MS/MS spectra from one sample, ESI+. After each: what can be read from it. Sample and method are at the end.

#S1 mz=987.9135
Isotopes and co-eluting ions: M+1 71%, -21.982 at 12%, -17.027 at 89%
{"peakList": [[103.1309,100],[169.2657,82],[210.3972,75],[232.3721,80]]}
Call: The ion is C63H120NO6+. The selected precursor is its M+1 isotope peak. RT 21.6 min. Collision energy 30.

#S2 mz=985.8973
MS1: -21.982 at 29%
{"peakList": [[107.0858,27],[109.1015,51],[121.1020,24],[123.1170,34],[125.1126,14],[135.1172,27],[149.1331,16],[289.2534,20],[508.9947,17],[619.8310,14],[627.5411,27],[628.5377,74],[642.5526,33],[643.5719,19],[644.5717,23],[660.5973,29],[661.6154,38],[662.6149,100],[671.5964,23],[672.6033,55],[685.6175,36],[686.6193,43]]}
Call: The ion is C63H118NO6+. The selected precursor is its M+1 isotope peak. RT 21.6 min. Collision energy 30.

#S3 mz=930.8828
{"peakList": [[97.1012,11,"C7H13+"],[102.9826,3],[109.1010,8,"C8H13+"],[111.1173,9,"C8H15+"],[121.1014,10,"C9H13+"],[123.1164,7,"C9H15+"],[135.1171,9,"C10H15+"],[149.1329,7,"C11H17+"],[151.1483,4],[163.1487,4,"C12H19+"],[168.1530,3],[247.2415,4],[265.2538,6],[279.2688,5],[353.3060,4],[561.3909,3],[603.5411,6],[617.5495,100,"C40H73O4+"],[618.5544,12],[631.5667,41,"C41H75O4+"],[645.5789,7,"C42H77O4+"]]}
Call: Best ion formula, uncertain: C60H116NO5+. The spectrum may be mixed. RT 21.6 min. Collision energy 30.

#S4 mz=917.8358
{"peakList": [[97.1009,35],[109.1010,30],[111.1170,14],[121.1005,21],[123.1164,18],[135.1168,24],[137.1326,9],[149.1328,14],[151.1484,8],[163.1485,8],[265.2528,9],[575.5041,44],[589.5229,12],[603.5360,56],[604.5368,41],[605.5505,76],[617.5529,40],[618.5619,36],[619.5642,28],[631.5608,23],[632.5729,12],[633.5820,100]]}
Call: Best ion formula, uncertain: C58H110NO6+. The spectrum may be mixed. RT 21.6 min. Collision energy 30.

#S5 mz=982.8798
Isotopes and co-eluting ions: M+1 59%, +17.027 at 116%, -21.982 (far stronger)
{"peakList": [[113.6334,23],[149.4991,23],[201.1635,46,"C15H21+"],[339.4169,29],[663.6320,100,"C46H81NO+•"]]}
Call: Best ion formula, uncertain: C63H116NO6+. Likely class: Glycerolipids. RT 21.6 min. Collision energy 30.

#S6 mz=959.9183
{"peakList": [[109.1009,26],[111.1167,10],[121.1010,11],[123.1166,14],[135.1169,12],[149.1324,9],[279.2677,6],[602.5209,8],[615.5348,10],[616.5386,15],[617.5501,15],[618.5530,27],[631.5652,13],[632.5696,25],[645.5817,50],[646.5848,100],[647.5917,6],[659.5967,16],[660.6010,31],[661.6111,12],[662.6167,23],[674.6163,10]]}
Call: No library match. No formula scored well. Small ions: 149.1324 C11H17+, 135.1169 C10H15+, 123.1166 C9H15+, 121.1010 C9H13+, 111.1167 C8H15+, 109.1009 C8H13+. The spectrum may be mixed. RT 21.6 min. Collision energy 30.

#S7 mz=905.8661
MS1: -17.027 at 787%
{"peakList": [[95.0853,35,"C7H11+"],[97.1010,24,"C7H13+"],[109.1010,22,"C8H13+"],[111.1168,13,"C8H15+"],[123.1167,15,"C9H15+"],[135.1168,7,"C10H15+"],[137.1329,7,"C10H17+"],[265.2534,7],[549.4896,17],[563.5056,13],[577.5192,35,"C37H69O4+"],[591.5349,26,"C38H71O4+"],[592.5361,8],[593.5502,40,"C38H73O4+"],[605.5504,100,"C39H73O4+"],[606.5543,9],[607.5657,39,"C39H75O4+"],[619.5654,48,"C40H75O4+"],[620.5703,8],[621.5809,50,"C40H77O4+"],[633.5811,27,"C41H77O4+"],[647.5961,17,"C42H79O4+"]]}
Call: Best ion formula, uncertain: C57H113N2O5+. Another ion of the same compound would help confirm this. RT 21.6 min. Collision energy 30.

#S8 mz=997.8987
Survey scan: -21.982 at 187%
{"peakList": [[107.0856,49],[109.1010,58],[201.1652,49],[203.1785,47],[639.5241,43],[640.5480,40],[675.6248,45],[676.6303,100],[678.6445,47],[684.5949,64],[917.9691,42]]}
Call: Best ion formula, uncertain: C64H118NO6+. The selected precursor is its M+1 isotope peak. RT 21.6 min. Collision energy 30.

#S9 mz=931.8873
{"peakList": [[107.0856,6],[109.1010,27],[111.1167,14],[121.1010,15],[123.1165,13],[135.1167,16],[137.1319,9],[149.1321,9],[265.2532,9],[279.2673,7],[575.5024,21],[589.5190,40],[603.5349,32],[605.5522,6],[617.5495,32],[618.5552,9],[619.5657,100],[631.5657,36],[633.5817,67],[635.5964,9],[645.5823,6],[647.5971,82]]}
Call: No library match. No formula scored well. Small ions: 149.1321 C11H17+, 137.1319 C10H17+, 135.1167 C10H15+, 123.1165 C9H15+, 121.1010 C9H13+, 111.1167 C8H15+, 109.1010 C8H13+, 107.0856 C8H11+. The spectrum may be mixed. RT 21.6 min. Collision energy 30.

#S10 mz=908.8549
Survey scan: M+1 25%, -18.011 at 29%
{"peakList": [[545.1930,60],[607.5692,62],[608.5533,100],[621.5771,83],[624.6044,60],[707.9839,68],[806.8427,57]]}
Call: Best ion formula, uncertain: C57H112NO6+. The selected precursor is its M+2 isotope peak. RT 21.6 min. Collision energy 30.

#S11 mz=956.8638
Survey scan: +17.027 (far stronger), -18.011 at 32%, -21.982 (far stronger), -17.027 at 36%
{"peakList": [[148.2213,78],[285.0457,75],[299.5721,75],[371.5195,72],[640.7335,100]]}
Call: Best ion formula, uncertain: C61H114NO6+. A better scan would help confirm this. Much of the strong signal is not assigned to this ion. RT 21.6 min. Collision energy 30.

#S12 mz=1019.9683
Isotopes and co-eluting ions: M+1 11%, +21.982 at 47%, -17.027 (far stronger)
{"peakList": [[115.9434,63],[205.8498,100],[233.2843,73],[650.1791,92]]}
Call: Best ion formula, uncertain: C64H127N2O6+. Another ion of the same compound would help confirm this. Much of the strong signal is not assigned to this ion. RT 21.6 min. Collision energy 30.

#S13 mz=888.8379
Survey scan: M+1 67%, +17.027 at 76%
{"peakList": [[93.0697,3],[95.0853,21,"C7H11+"],[97.1009,15,"C7H13+"],[107.0855,3],[109.1010,13,"C8H13+"],[111.1166,5,"C8H15+"],[121.1012,12,"C9H13+"],[123.1164,8,"C9H15+"],[135.1165,10,"C10H15+"],[137.1323,4],[149.1325,4,"C11H17+"],[151.1481,3],[163.1486,3],[247.2433,3],[265.2522,12,"C18H33O+"],[268.2993,9,"C18H38N+"],[575.5014,5,"C37H67O4+"],[589.5190,48,"C38H69O4+"],[590.5258,4],[603.5344,100,"C39H71O4+"],[604.5367,8],[617.5512,12]]}
Call: Best ion formula, uncertain: C57H110NO5+. RT 21.6 min. Collision energy 30.

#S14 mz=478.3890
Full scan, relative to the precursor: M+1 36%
{"peakList": [[88.1119,100,"C5H14N+"]]}
Call: The ion is C29H52NO4+. Likely class: Steroids and steroid derivatives. RT 21.6 min. Collision energy 30.

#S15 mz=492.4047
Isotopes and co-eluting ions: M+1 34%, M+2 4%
{"peakList": [[102.1275,100,"C6H16N+"]]}
Call: Best ion formula, uncertain: C30H54NO4+. RT 21.6 min. Collision energy 30.

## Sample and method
Acquired on: Thermo Orbitrap ID-X Tribrid
Study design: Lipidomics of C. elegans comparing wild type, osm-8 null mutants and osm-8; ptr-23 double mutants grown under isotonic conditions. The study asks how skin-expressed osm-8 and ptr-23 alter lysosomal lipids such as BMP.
Sample: method: positive mode lipidomics, C18; run type: pooled QC; material: Worms; chromatography: Reversed phase; Thermo Accucore Vanquish C18+ UHPLC (100 x 2.1mm, 1.5um)
Project: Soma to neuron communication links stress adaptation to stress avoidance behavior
